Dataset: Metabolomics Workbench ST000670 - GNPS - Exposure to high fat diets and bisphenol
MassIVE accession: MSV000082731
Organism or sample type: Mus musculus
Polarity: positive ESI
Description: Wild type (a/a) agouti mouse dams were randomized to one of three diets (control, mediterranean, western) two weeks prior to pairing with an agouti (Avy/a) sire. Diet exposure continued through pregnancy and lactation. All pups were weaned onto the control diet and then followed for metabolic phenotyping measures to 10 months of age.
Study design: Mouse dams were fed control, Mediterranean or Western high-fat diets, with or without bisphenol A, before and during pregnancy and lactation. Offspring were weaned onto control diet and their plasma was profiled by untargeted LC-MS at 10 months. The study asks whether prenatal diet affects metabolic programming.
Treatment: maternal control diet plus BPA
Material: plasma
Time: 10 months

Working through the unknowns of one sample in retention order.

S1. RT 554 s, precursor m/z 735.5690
88.1128:1%
184.0715:3%
303.2306:1%
349.2166:2% (C24H29O2+)
367.2216:5% (C22H32NaO3+)
369.3511:15%
370.3547:19%
383.3310:1% (C27H43O+)
384.3665:1%
439.3762:1%
617.1783:1%
640.6296:1%
672.5771:3%
684.6149:2%
687.5673:11%
687.6436:4%
717.6376:4%
735.5695:100% (precursor)
Interpretation: Tentatively the lipid CE 22:6;O (C49H76O3, [M+Na]+). This ion alone may not settle the call. (p = 0.68)

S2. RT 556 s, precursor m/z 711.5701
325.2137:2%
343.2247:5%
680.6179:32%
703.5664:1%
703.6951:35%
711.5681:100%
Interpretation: Best ion formula, uncertain: C47H76NaO3+. This scan alone may not settle the call.

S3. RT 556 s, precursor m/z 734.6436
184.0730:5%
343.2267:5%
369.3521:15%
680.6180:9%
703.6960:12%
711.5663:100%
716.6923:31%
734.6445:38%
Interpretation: Best ion formula, uncertain: C49H84NO3+. This scan alone may not settle the call. Some main peaks are unassigned, so the spectrum may be mixed.

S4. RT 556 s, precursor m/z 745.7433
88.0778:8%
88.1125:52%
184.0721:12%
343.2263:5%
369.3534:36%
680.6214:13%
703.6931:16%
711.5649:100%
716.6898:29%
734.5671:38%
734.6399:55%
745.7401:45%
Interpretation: Neutral losses: C3H6 to 703.6931. By mass alone: 88.1125 C5H14N+.

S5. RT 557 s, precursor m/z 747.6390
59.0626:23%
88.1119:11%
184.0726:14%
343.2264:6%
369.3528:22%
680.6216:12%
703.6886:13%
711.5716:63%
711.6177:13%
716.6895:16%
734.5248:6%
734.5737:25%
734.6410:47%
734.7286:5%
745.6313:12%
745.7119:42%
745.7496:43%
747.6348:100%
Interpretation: The ion is C49H83N2O3+. This ion alone may not settle the call. Some main peaks are unassigned, so the spectrum may be mixed.

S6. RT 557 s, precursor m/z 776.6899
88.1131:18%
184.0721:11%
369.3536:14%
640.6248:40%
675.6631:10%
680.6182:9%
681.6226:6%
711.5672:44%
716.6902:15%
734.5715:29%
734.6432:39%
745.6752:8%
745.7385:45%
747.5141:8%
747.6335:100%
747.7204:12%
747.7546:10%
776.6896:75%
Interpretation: Neutral losses: C3H6 to 734.6432. By mass alone: 88.1131 C5H14N+.

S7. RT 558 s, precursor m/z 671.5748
147.1162:5% (C11H15+)
161.1332:5% (C12H17+)
243.2103:4%
287.2733:3%
303.2319:9% (C20H31O2+)
367.3360:20% (C27H43+)
369.3517:100% (C27H45+)
671.5751:69% (precursor)
Interpretation: Likely the lipid CE 20:5 (C47H74O2, [M+H]+). (p = 0.75)

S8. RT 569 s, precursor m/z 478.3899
88.1131:100% (C5H14N+)
413.2646:13%
478.3863:28% (precursor)
Interpretation: Best ion formula, uncertain: C29H52NO4+. Likely class: Steroids and steroid derivatives. (p = 0.70)

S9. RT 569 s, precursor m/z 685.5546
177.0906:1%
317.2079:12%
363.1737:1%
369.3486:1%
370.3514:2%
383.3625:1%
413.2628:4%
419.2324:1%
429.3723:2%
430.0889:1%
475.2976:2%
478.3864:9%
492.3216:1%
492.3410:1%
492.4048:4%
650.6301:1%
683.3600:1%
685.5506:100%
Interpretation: Best ion formula, uncertain: C45H74NaO3+. This scan alone may not settle the call.

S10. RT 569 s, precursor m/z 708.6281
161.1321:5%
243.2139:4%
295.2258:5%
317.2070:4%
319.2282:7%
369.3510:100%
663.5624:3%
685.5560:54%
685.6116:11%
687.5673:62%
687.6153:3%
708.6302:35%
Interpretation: The ion is C47H82NO3+. This scan alone may not settle the call.

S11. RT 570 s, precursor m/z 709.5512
277.2129:1% (C16H30NaO2+)
295.2276:2% (C18H31O3+)
296.2257:1%
341.2076:12% (C20H30NaO3+)
369.3510:14%
370.3534:3%
663.5793:1%
664.5750:1%
685.5503:7%
685.6035:1%
687.5659:7%
709.5507:100% (precursor)
Interpretation: Likely formula C47H74O3 ([M+Na]+, ion C47H74NaO3+). Likely class: Steroids and steroid derivatives. This scan alone may not settle the call. (p = 0.78)

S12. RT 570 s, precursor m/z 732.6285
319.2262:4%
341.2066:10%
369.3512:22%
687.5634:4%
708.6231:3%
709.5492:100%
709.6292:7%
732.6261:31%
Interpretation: Best ion formula, uncertain: C49H82NO3+. This scan alone may not settle the call. Some main peaks are unassigned, so the spectrum may be mixed.

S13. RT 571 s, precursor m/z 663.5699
135.1167:6% (C10H15+)
147.1165:4% (C11H15+)
161.1327:6% (C12H17+)
179.1410:4%
233.2229:5%
277.2164:15% (C18H29O2+)
287.2756:3%
295.2268:35% (C18H31O3+)
369.3516:100% (C27H45+)
495.2650:3%
551.3224:3%
607.3937:5%
663.5692:30% (precursor)
Interpretation: Likely formula C45H74O3 ([M+H]+, ion C45H75O3+). Likely class: Steroids and steroid derivatives. (p = 0.98).
Ranked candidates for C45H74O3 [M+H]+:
  CCCCCc1oc(CCCCCCC(=O)OC2CCC3(C)C(=CCC4C3CCC3(C)C(C(C)CCCC(C)C)CCC43)C2)c(C)c1C, p=14%
  other, p=86%

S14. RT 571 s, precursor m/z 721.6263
59.0620:11%
147.1183:1%
277.2141:4% (C18H29O2+)
287.2759:1%
295.2256:9% (C18H31O3+)
369.3503:39% (C27H45+)
451.2199:2%
495.2623:3%
551.3256:1%
580.5170:2%
580.5361:2%
607.3867:2%
663.4551:3%
663.5719:8% (C45H75O3+ (loss of C2H6N2))
721.6205:100% (precursor)
Interpretation: Best ion formula, uncertain: C47H81N2O3+. This ion alone may not settle the call. (p = 0.76)

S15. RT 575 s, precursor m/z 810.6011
184.0726:18% (C5H15NO4P+)
627.5293:1%
782.5687:4% (C44H81NO8P+ (loss of C2H4))
784.5831:15% (C44H83NO8P+ (loss of C2H2))
808.0026:1%
810.6001:100% (precursor)
Interpretation: Likely formula C46H84NO8P ([M+H]+, ion C46H85NO8P+). Likely class: Glycerophospholipids. This scan alone may not settle the call. (p = 0.81)
